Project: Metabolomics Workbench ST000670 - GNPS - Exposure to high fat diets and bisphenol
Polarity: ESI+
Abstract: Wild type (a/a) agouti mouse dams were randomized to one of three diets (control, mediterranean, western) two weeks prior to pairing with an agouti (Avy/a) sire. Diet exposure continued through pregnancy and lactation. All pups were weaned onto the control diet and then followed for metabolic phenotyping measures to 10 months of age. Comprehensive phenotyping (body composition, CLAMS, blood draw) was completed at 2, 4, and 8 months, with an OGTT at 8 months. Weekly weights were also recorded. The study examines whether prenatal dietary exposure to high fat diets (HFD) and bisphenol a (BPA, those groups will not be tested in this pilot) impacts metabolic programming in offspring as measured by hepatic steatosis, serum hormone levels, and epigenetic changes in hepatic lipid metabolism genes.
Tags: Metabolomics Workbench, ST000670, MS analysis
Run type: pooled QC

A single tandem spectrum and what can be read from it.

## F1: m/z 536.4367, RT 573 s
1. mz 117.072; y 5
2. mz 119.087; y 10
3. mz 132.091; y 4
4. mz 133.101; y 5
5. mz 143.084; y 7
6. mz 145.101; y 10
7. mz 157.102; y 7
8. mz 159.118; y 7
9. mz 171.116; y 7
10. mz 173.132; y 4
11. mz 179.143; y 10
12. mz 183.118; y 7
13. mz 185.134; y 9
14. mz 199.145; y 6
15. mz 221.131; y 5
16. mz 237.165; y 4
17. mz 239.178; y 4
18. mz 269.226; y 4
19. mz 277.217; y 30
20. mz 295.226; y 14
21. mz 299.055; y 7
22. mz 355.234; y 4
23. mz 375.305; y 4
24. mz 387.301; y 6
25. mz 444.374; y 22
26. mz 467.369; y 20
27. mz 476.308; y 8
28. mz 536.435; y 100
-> Low-mass fragments fit 159.118 C12H15+, 157.102 C12H13+, 145.101 C11H13+, 133.101 C10H13+.
